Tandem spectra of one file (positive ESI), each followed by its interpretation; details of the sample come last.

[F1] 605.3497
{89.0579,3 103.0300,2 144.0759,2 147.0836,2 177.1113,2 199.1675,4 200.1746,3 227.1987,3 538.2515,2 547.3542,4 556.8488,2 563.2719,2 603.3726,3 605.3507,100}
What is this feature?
Ion formula C28H54NaO12+; adduct and structure open. A better scan would help confirm this. tR 5.7 min.

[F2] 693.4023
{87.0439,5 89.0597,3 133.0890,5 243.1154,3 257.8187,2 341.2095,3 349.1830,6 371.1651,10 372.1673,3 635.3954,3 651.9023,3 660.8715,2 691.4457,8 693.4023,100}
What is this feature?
Ion formula probably C32H62NaO14+. This ion alone may not settle the call. tR 5.7 min.

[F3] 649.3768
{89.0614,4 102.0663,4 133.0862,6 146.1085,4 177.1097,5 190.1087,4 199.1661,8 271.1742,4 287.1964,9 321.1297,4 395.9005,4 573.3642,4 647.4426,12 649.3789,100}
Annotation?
Ion formula probably C32H57O13+. A better scan would help confirm this. tR 5.7 min.

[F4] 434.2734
{95.0865,20 109.1013,20 [C8H13+] 111.1153,13 119.0919,13 121.1010,38 [C9H13+] 122.1059,14 177.1637,100 [C13H21+] 199.1705,14 237.1861,33 238.1895,16 295.2228,13 297.2062,86 [C17H29O4+] 298.2157,13 [C20H28NO+] 357.2318,51}
Best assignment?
Ion C21H40NO8+, likely [M+NH4]+ of C21H36O8; structure open. A better scan would help confirm this. Confidence 0.92. tR 5.7 min.
Candidates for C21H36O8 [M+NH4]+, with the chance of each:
18% [7-acetyloxy-4,4-bis(3-acetyloxypropyl)heptyl] acetate, CC(=O)OCCCC(CCCOC(C)=O)(CCCOC(C)=O)CCCOC(C)=O
3% [(2S,3S,4R)-2,3,4-triacetyloxytridecyl] acetate, CCCCCCCCCC(OC(C)=O)C(OC(C)=O)C(COC(C)=O)OC(C)=O
79% not listed

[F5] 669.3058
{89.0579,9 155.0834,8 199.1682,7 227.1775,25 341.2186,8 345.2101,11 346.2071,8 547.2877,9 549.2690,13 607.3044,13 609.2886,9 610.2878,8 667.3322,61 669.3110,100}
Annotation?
Ion formula probably C31H50NaO14+. A better scan would help confirm this. tR 5.8 min.

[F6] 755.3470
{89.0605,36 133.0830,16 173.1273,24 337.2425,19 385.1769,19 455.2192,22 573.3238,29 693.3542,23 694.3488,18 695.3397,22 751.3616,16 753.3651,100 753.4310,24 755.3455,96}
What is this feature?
Ion formula probably C35H56NaO16+. This ion alone may not settle the call. Some main peaks are unassigned, so the spectrum may be mixed. tR 5.8 min.

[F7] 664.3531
{124.0831,12 133.0884,12 143.0843,12 [C11H11+] 157.1018,13 [C12H13+] 171.1129,14 [C8H15N2O2+] 221.1366,11 227.1779,100 [C17H23+] 287.1996,19 [C19H27O2+] 547.2936,14 587.3029,58 [C37H39N4O3+ loss of C2H7NO2] 588.3044,14 609.2877,11 661.3958,12 662.3885,12}
What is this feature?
Ion formula probably C39H46N5O5+. A better scan would help confirm this. Confidence 0.68. tR 5.8 min.

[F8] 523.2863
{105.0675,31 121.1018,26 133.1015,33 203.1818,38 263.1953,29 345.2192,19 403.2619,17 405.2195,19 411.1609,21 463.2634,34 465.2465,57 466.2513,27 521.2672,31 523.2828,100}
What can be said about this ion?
Ion formula C26H44NaO9+; adduct and structure open. A better scan would help confirm this. tR 5.8 min.

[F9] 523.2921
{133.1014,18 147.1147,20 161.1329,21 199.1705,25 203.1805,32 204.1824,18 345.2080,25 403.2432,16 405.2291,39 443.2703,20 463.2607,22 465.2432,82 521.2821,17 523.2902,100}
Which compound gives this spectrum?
Ion formula probably C28H43O9+. A better scan would help confirm this. tR 5.8 min.

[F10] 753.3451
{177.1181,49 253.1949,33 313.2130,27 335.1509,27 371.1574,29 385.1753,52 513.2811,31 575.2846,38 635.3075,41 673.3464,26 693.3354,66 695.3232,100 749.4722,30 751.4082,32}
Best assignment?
Formula: undetermined. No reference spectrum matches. tR 5.8 min.

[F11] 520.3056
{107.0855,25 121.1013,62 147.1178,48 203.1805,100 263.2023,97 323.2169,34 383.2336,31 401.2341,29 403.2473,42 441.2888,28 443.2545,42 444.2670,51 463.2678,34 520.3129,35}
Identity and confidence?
Small ions: 121.1013 C9H13+, 107.0855 C8H11+. Formula: undetermined. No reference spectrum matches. tR 5.9 min.

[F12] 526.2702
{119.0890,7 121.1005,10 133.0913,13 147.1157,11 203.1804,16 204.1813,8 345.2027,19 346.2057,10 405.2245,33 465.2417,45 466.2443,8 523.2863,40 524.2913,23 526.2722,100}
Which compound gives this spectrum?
Neutral losses: C6H12O6 to 346.2057. Small ions: 147.1157 C11H15+, 121.1005 C9H13+. Formula: undetermined. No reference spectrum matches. tR 5.9 min.

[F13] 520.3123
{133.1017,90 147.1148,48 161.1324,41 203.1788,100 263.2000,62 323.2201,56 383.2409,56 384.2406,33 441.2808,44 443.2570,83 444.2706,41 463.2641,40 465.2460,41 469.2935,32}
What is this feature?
Ion formula probably C25H46NO10+. tR 5.9 min.

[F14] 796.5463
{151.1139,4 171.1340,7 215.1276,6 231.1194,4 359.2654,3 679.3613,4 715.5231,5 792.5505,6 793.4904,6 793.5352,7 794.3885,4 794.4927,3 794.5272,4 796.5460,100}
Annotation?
Ion formula probably C42H80NNaO9P+. This ion alone may not settle the call. tR 5.9 min.

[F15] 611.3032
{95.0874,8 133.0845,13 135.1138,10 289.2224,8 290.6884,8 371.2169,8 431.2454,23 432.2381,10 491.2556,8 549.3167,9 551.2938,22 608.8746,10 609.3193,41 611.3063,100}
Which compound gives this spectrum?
Ion formula probably C29H48NaO12+. A better scan would help confirm this. tR 5.9 min.

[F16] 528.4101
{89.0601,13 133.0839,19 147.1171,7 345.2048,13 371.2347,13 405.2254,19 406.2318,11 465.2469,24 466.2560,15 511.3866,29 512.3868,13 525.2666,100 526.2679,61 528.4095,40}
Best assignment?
Ion formula probably C26H58NO9+. A better scan would help confirm this. Some main peaks are unassigned, so the spectrum may be mixed. tR 5.9 min.

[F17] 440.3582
{85.1019,10 [C6H13+] 89.0591,24 [C4H9O2+] 133.0847,29 135.1164,7 [C10H15+] 141.1609,8 177.1106,15 177.1645,14 [C13H21+] 203.1758,12 283.1744,50 [C12H27O7+] 379.2140,22 423.3302,100 [C22H47O7+ loss of NH3] 424.3326,22 438.2617,10 440.3586,27 [precursor]}
Which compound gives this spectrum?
[M+NH4]+ of C22H46O7; a weak lead is CCCCCCCCCCOCCOCCOCCOCCOCCOCCO or something close to it. Class: Organooxygen compounds. Confidence 0.59. tR 5.9 min.
Candidates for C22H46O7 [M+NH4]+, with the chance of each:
59% CCCCCCCCCCOCCOCCOCCOCCOCCOCCO
5% CC(C)CCCCCCCOCCOCCOCCOCCOCCOCCO
3% CCCCCC(CCC)COCCOCCOCCOCCOCCOCCO
33% not listed

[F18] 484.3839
{89.0597,50 [C4H9O2+] 133.0869,44 134.0855,5 141.1646,5 177.1125,34 266.1648,6 327.1974,34 367.2556,6 467.3596,100 [C24H51O8+ loss of NH3] 468.3592,23 468.4030,5 469.3799,6 482.2802,5 484.3828,70 [precursor]}
Identity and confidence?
Ion formula probably C24H54NO8+. A better scan would help confirm this. Confidence 0.66. tR 6.0 min.
Candidates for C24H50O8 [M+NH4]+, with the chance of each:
24% CCCCCCCCCCOCCOCCOCCOCCOCCOCCOCCO
76% not listed

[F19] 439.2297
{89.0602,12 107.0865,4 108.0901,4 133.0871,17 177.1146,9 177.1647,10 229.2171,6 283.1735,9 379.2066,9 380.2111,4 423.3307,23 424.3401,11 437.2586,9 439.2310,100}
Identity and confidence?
Ion C21H36NaO8+, likely [M+Na]+ of C21H36O8; structure open. tR 6.0 min.

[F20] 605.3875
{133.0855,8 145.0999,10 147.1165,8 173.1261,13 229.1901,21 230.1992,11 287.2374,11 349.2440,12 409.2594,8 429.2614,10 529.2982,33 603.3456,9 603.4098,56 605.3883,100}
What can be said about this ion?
Ion formula probably C29H58NaO11+. This ion alone may not settle the call. tR 6.0 min.

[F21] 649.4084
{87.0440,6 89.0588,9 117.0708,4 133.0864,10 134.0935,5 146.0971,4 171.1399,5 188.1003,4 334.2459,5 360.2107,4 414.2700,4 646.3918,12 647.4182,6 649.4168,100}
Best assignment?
Small ions: 146.0971 C10H12N+, 89.0588 C4H9O2+, 87.0440 C4H7O2+. Formula: undetermined. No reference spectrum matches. tR 6.0 min.

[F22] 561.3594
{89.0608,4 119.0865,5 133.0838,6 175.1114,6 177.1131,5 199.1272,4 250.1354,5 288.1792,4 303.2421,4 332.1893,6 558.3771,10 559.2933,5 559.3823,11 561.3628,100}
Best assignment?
Ion formula probably C27H54NaO10+. This ion alone may not settle the call. tR 6.0 min.

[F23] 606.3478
{121.0997,22 133.1000,30 145.1009,21 [C11H13+] 173.1305,21 229.1933,88 [C17H25+] 289.2247,25 429.1872,19 469.2791,34 [C25H41O8+] 491.2592,21 527.3141,28 529.2985,75 [C27H45O10+ loss of C2H7NO2] 551.2827,21 603.4056,100 604.4089,40}
What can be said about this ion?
Ion formula C29H52NO12+; adduct and structure open. A better scan would help confirm this. Confidence 0.93. tR 6.0 min.

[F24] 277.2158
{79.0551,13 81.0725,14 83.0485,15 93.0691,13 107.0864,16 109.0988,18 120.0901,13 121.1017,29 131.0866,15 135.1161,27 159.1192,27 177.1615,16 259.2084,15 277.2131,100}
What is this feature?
Small ions: 135.1161 C10H15+, 121.1017 C9H13+, 93.0691 C7H9+, 79.0551 C6H7+. Formula: undetermined. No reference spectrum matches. tR 6.0 min.

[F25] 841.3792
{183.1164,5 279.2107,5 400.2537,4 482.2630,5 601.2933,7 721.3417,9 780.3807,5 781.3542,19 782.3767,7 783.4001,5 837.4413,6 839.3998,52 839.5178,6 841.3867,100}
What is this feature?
Ion formula probably C41H54N8NaO10+. A better scan would help confirm this. tR 6.1 min.

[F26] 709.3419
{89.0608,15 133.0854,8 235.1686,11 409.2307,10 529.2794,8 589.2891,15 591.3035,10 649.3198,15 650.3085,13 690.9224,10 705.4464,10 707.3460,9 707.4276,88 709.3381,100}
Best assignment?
Ion formula probably C34H54NaO14+. A better scan would help confirm this. tR 6.1 min.

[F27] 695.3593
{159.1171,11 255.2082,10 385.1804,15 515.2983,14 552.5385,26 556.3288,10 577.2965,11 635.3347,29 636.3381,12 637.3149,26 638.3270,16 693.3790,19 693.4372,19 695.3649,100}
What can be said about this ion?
Ion formula probably C36H55O13+. A better scan would help confirm this. tR 6.1 min.

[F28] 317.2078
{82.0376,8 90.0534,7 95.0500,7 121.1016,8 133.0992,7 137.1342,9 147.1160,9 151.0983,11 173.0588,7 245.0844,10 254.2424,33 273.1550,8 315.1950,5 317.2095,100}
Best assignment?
Ion formula probably C18H30NaO3+. This ion alone may not settle the call. tR 6.1 min.

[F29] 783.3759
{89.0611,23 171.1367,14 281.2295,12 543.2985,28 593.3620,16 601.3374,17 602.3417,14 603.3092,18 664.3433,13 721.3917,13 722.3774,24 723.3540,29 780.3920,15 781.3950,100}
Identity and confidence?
Neutral losses: C2H4O2 to 723.3540, C6H12O6 to 603.3092. Formula: undetermined. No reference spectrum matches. tR 6.1 min.

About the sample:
Source: Homo sapiens
Acquired on: maXis
Study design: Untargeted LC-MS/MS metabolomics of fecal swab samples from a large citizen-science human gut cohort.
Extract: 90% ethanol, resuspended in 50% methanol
Material: feces
Clinical group: healthy
Data set: AmericanGut3K dataset
